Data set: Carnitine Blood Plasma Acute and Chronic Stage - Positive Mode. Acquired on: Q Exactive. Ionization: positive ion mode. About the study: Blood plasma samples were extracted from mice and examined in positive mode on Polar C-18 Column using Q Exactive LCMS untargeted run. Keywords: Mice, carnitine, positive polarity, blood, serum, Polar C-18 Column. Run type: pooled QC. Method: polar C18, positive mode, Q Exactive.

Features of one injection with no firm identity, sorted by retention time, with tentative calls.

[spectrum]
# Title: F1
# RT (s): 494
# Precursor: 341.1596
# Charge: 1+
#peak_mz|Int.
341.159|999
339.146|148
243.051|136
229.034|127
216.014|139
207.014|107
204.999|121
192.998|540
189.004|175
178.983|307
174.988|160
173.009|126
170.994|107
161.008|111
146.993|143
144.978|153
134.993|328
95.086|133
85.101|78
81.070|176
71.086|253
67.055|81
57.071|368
Small ions: 173.009 C6H5O6+, 95.086 C7H11+, 85.101 C6H13+, 81.070 C6H9+, 71.086 C5H11+, 67.055 C5H7+, 57.071 C4H9+.

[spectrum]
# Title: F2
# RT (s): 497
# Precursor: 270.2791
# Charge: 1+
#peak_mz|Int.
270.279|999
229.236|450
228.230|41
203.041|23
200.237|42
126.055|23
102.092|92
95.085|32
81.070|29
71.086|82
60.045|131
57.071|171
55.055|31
Ion C17H36NO+, likely [M+H]+ of C17H35NO; structure open.
Assigned peaks: 55.055: C4H7+ | 57.071: C4H9+ | 60.045: C2H6NO+ | 71.086: C5H11+ (loss of C12H25NO) | 81.070: C6H9+ (loss of C11H27NO) | 95.085: C7H11+ (loss of C10H25NO) | 102.092: C5H12NO+ (loss of C12H24) | 270.279: C17H36NO+ precursor

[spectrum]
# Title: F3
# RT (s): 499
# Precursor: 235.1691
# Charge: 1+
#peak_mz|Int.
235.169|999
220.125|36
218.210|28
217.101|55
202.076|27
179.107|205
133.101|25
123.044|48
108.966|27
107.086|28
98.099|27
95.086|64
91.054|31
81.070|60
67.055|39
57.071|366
[M+H]+ of C15H22O2, probably 3,5-Ditert-butyl-4-hydroxybenzaldehyde, CC(C)(C)c1cc(C=O)cc(C(C)(C)C)c1O.
Assigned peaks: 57.071: C4H9+ from *C(C)(C)C | 67.055: C5H7+ (loss of C10H16O2) | 81.070: C6H9+ (loss of C9H14O2) | 91.054: C7H7+ benzyl/tropylium | 95.086: C7H11+ (loss of C8H12O2) | 107.086: C8H11+ (loss of C7H12O2) | 123.044: C7H7O2+ (loss of C8H16) | 133.101: C10H13+ (loss of C5H10O2) | 179.107: C11H15O2+ from *c1cc(C=O)cc(C(C)(C)C)c1O | 235.169: C15H23O2+ precursor
Possible structures for C15H22O2 [M+H]+ (probability): 0.83 3,5-Ditert-butyl-4-hydroxybenzaldehyde, CC(C)(C)c1cc(C=O)cc(C(C)(C)C)c1O | 0.06 3,5-Di-tert-butylsalicylaldehyde, CC(C)(C)c1cc(C=O)c(O)c(C(C)(C)C)c1 | 0.11 other

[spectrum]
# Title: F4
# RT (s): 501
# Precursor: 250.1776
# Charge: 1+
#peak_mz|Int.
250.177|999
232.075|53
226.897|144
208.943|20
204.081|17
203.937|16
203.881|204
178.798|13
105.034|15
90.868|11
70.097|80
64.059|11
Ion formula C13H25NNaO2+; adduct and structure open. Another ion of the same compound would help confirm this.

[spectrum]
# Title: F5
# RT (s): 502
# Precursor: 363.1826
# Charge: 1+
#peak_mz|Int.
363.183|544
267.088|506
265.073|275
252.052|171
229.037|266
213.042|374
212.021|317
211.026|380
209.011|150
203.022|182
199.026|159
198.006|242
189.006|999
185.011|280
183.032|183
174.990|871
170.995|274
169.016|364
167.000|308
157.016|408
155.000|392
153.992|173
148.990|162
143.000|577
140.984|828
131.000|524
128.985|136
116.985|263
Likely metal adduct ion.

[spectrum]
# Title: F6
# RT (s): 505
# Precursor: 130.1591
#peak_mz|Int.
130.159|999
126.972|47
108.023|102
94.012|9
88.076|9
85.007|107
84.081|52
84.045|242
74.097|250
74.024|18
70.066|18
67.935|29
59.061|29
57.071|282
Ion formula C8H20N+; adduct and structure open.

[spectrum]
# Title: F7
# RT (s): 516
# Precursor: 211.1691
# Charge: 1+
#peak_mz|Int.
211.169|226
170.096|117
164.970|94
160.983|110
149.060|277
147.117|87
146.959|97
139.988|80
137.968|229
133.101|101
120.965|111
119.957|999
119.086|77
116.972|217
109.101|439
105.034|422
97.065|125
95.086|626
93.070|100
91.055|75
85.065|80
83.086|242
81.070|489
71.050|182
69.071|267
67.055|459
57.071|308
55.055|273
Ion formula C13H23O2+; adduct and structure open.
Assigned peaks: 55.055: C4H7+ (loss of C9H16O2) | 57.071: C4H9+ (loss of C9H14O2) | 67.055: C5H7+ (loss of C8H16O2) | 69.071: C5H9+ (loss of C8H14O2) | 71.050: C4H7O+ (loss of C9H16O) | 81.070: C6H9+ (loss of C7H14O2) | 83.086: C6H11+ (loss of C7H12O2) | 85.065: C5H9O+ (loss of C8H14O) | 91.055: C7H7+ (loss of C6H16O2) | 93.070: C7H9+ (loss of C6H14O2) | 95.086: C7H11+ (loss of C6H12O2) | 97.065: C6H9O+ (loss of C7H14O) | 109.101: C8H13+ (loss of C5H10O2) | 133.101: C10H13+ (loss of C3H10O2) | 147.117: C11H15+ (loss of C2H8O2) | 211.169: C13H23O2+ precursor

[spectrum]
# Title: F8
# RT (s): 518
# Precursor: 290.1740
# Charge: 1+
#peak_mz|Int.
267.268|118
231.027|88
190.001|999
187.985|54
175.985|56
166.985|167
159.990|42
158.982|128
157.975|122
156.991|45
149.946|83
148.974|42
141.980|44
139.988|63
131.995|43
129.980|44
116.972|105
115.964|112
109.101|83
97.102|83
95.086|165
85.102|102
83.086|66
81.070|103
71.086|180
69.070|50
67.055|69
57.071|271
Small ions: 109.101 C8H13+, 97.102 C7H13+, 95.086 C7H11+, 85.102 C6H13+, 83.086 C6H11+, 81.070 C6H9+, 71.086 C5H11+, 69.070 C5H9+, 67.055 C5H7+, 57.071 C4H9+.
